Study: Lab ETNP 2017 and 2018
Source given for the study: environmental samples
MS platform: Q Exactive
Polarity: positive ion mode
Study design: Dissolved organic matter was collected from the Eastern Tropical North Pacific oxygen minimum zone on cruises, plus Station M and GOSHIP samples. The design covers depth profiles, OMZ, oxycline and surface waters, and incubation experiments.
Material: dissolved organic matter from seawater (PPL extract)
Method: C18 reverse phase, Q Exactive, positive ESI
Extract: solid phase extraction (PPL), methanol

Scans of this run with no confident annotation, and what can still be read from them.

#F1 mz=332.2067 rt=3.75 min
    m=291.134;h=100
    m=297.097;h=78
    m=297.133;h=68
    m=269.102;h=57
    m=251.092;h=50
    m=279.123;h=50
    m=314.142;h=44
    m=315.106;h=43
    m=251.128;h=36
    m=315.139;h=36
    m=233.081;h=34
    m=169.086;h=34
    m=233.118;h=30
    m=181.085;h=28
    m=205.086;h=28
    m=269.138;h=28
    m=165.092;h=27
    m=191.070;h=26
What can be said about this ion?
Ion formula C16H30NO6+; adduct and structure open. A better scan would help confirm this.

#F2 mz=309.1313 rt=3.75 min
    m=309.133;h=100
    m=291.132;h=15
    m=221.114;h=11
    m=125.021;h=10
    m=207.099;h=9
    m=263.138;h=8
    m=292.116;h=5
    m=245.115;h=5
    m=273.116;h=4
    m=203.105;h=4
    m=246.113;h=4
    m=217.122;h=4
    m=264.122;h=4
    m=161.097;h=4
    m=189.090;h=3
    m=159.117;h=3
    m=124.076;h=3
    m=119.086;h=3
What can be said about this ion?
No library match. No confident formula. Losses from the precursor: CH2O2 + H2O to 245.115. Low-mass fragments fit 159.117 C12H15+, 124.076 C7H10NO+, 119.086 C9H11+.

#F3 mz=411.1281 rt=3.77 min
    m=411.129;h=100 = C19H23O10+ precursor
    m=393.115;h=76
    m=347.115;h=67
    m=393.171;h=58
    m=329.106;h=48
    m=375.102;h=46
    m=329.139;h=46
    m=375.151;h=45
    m=365.122;h=45 = C18H21O8+ loss of CH2O2
    m=301.107;h=43 = C17H17O5+
    m=259.096;h=40 = C15H15O4+
    m=319.118;h=38 = C17H19O6+ loss of C2H4O4
    m=273.113;h=36 = C16H17O4+
    m=255.101;h=34 = C16H15O3+
    m=287.095;h=33
    m=241.086;h=33 = C15H13O3+
    m=227.107;h=32 = C15H15O2+
    m=315.124;h=32
Which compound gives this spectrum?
Ion C19H23O10+, likely [M+H]+ of C19H22O10; structure open.

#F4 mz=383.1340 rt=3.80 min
    m=383.134;h=100 = C18H23O9+ precursor
    m=365.124;h=86 = C18H21O8+ loss of H2O
    m=319.119;h=67
    m=347.114;h=52
    m=337.132;h=52
    m=273.113;h=48 = C16H17O4+
    m=301.108;h=47 = C17H17O5+ loss of CH6O4
    m=259.097;h=37 = C15H15O4+
    m=231.102;h=37 = C14H15O3+
    m=366.119;h=35
    m=203.106;h=30 = C13H15O2+
    m=255.102;h=29 = C16H15O3+
    m=291.123;h=29 = C16H19O5+ loss of C2H4O4
    m=305.104;h=29
    m=213.090;h=28 = C14H13O2+
    m=201.091;h=28 = C13H13O2+
    m=257.118;h=28 = C16H17O3+
    m=229.122;h=27 = C15H17O2+
Which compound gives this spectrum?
Ion C18H23O9+, likely [M+H]+ of C18H22O9; structure open.

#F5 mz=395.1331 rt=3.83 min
    m=395.134;h=100 = C19H23O9+ precursor
    m=377.121;h=40
    m=331.119;h=25
    m=349.132;h=21
    m=377.167;h=21
    m=285.113;h=20 = C17H17O4+
    m=359.112;h=18 = C19H19O7+ loss of 2 H2O
    m=243.101;h=16 = C15H15O3+
    m=313.108;h=15 = C18H17O5+ loss of CH6O4
    m=303.124;h=15
    m=271.097;h=15 = C16H15O4+
    m=359.153;h=14
    m=317.105;h=12
    m=215.107;h=12 = C14H15O2+
    m=313.144;h=12
    m=331.155;h=12
    m=241.122;h=12 = C16H17O2+
    m=363.117;h=11
Identity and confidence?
Ion C19H23O9+, likely [M+H]+ of C19H22O9; structure open.

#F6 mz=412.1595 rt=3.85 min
    m=377.122;h=100 = C19H21O8+ loss of H2O + NH3
    m=395.132;h=98
    m=331.118;h=75 = C18H19O6+ loss of CH7NO3
    m=349.128;h=57 = C18H21O7+ loss of CH5NO2
    m=394.152;h=55
    m=359.111;h=52
    m=412.154;h=48
    m=359.151;h=40
    m=313.107;h=36 = C18H17O5+ loss of CH9NO4
    m=376.142;h=29
    m=303.123;h=28 = C17H19O5+
    m=285.113;h=28 = C17H17O4+
    m=377.161;h=28
    m=313.144;h=27
    m=331.155;h=26
    m=395.174;h=24
    m=287.127;h=24
    m=243.102;h=23 = C15H15O3+
Which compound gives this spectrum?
Ion C19H26NO9+, likely [M+NH4]+ of C19H22O9; structure open.

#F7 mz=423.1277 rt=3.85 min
    m=423.128;h=100 = C20H23O10+ precursor
    m=405.168;h=32
    m=405.121;h=31
    m=377.122;h=19 = C19H21O8+ loss of CH2O2
    m=313.107;h=16 = C18H17O5+
    m=359.155;h=15
    m=359.110;h=14
    m=387.152;h=14
    m=341.140;h=14
    m=269.118;h=13
    m=331.119;h=13
    m=285.114;h=12
    m=297.113;h=12 = C18H17O4+
    m=225.091;h=11 = C15H13O2+
    m=185.096;h=11 = C13H13O+
    m=299.128;h=11 = C18H19O4+
    m=406.154;h=11
    m=341.102;h=11 = C19H17O6+ loss of CH6O4
Best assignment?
Best ion formula, uncertain: C20H23O10+. A better scan would help confirm this.

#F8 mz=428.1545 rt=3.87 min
    m=393.113;h=100
    m=375.145;h=64
    m=347.113;h=63 = C18H19O7+ loss of CH7NO3
    m=375.107;h=57 = C19H19O8+ loss of 2 H2O + NH3
    m=411.122;h=54
    m=393.157;h=46
    m=365.120;h=45
    m=347.150;h=42
    m=329.102;h=40 = C18H17O6+ loss of CH9NO4
    m=319.118;h=36 = C17H19O6+
    m=301.108;h=35 = C17H17O5+
    m=329.139;h=33
    m=365.166;h=25
    m=410.146;h=25
    m=301.144;h=24 = C18H21O4+
    m=333.097;h=23 = C17H17O7+ loss of C2H9NO3
    m=273.111;h=23 = C16H17O4+
    m=311.128;h=23
What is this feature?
Ion C19H26NO10+, likely [M+NH4]+ of C19H22O10; structure open.

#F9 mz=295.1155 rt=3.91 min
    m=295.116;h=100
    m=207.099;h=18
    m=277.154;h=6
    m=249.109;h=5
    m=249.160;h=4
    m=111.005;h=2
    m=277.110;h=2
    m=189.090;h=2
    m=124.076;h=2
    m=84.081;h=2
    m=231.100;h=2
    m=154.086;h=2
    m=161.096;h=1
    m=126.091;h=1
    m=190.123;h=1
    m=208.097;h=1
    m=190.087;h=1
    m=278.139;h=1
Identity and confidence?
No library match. No confident formula. Losses from the precursor: CH2O2 to 249.109, CH2O2 + H2O to 231.100. Low-mass fragments fit 161.096 C11H13O+, 154.086 C8H12NO2+, 126.091 C7H12NO+, 124.076 C7H10NO+, 84.081 C5H10N+.

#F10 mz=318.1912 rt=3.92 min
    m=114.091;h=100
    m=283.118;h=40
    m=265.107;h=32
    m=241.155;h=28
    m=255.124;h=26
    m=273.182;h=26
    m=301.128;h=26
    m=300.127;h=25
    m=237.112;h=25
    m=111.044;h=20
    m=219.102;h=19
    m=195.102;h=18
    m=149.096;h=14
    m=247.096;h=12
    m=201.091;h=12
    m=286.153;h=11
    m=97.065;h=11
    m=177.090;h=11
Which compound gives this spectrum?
Best ion formula, uncertain: C15H28NO6+. This ion alone may not settle the call.

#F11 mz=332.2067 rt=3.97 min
    m=169.086;h=100 = C9H13O3+
    m=127.075;h=52 = C7H11O2+
    m=109.065;h=39 = C7H9O+
    m=185.117;h=33 = C10H17O3+
    m=297.133;h=33
    m=279.123;h=32
    m=251.128;h=29 = C14H19O4+ loss of C2H11NO2
    m=111.044;h=28 = C6H7O2+
    m=297.097;h=27
    m=269.139;h=23 = C14H21O5+ loss of C2H9NO
    m=291.133;h=23
    m=269.102;h=20
    m=123.081;h=19 = C8H11O+
    m=167.106;h=19 = C10H15O2+
    m=139.112;h=18 = C9H15O+
    m=101.060;h=18 = C5H9O2+
    m=251.091;h=18
    m=287.147;h=17
Best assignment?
Best ion formula, uncertain: C16H30NO6+. This ion alone may not settle the call.

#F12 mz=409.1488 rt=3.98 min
    m=409.152;h=100 = C20H25O9+ precursor
    m=391.143;h=53
    m=373.131;h=37
    m=345.135;h=36
    m=327.123;h=26 = C19H19O5+ loss of CH6O4
    m=363.150;h=24
    m=285.113;h=24
    m=299.128;h=23 = C18H19O4+
    m=271.096;h=18 = C16H15O4+
    m=317.141;h=17
    m=345.097;h=17 = C18H17O7+ loss of C2H8O2
    m=253.123;h=17 = C17H17O2+
    m=303.123;h=16 = C17H19O5+
    m=313.108;h=16 = C18H17O5+ loss of C2H8O4
    m=215.106;h=15 = C14H15O2+
    m=377.134;h=15
    m=213.090;h=15 = C14H13O2+
    m=349.136;h=15
What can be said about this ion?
Ion formula C20H25O9+; adduct and structure open.

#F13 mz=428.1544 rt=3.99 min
    m=393.118;h=100 = C19H21O9+ loss of H2O + NH3
    m=375.145;h=69
    m=347.112;h=66 = C18H19O7+ loss of CH7NO3
    m=393.157;h=56
    m=411.123;h=52
    m=365.122;h=51
    m=347.150;h=50
    m=329.139;h=43
    m=375.106;h=42 = C19H19O8+ loss of 2 H2O + NH3
    m=301.107;h=37 = C17H17O5+
    m=329.101;h=32 = C18H17O6+ loss of CH9NO4
    m=301.143;h=27 = C18H21O4+
    m=357.134;h=26
    m=410.142;h=25
    m=319.119;h=24
    m=273.112;h=24 = C16H17O4+
    m=215.106;h=24 = C14H15O2+
    m=303.123;h=23 = C17H19O5+
Identity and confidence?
Ion C19H26NO10+, likely [M+NH4]+ of C19H22O10; structure open.

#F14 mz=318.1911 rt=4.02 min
    m=283.118;h=100
    m=265.107;h=75
    m=169.086;h=74 = C9H13O3+
    m=237.113;h=72 = C13H17O4+ loss of C2H11NO2
    m=255.123;h=65 = C13H19O5+ loss of C2H9NO
    m=300.126;h=53
    m=301.127;h=52
    m=195.101;h=50
    m=101.060;h=44 = C5H9O2+
    m=219.102;h=43 = C13H15O3+ loss of C2H13NO3
    m=177.091;h=41
    m=111.044;h=37 = C6H7O2+
    m=113.060;h=35 = C6H9O2+
    m=191.107;h=33 = C12H15O2+
    m=109.065;h=31 = C7H9O+
    m=123.081;h=31 = C8H11O+
    m=97.065;h=30 = C6H9O+
    m=247.097;h=29
What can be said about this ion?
Best ion formula, uncertain: C15H28NO6+.

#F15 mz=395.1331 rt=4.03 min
    m=395.134;h=100 = C19H23O9+ precursor
    m=377.121;h=44
    m=331.118;h=31 = C18H19O6+ loss of CH2O2 + H2O
    m=243.102;h=28 = C15H15O3+
    m=313.108;h=26 = C18H17O5+ loss of CH6O4
    m=359.111;h=25
    m=285.113;h=25 = C17H17O4+
    m=377.173;h=25
    m=349.131;h=24
    m=331.150;h=20
    m=303.124;h=19 = C17H19O5+ loss of C2H4O4
    m=201.092;h=18 = C13H13O2+
    m=313.143;h=18
    m=215.107;h=18 = C14H15O2+
    m=271.096;h=18 = C16H15O4+
    m=257.116;h=18 = C16H17O3+
    m=359.153;h=17
    m=241.123;h=16 = C16H17O2+
What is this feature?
Ion C19H23O9+, likely [M+H]+ of C19H22O9; structure open.
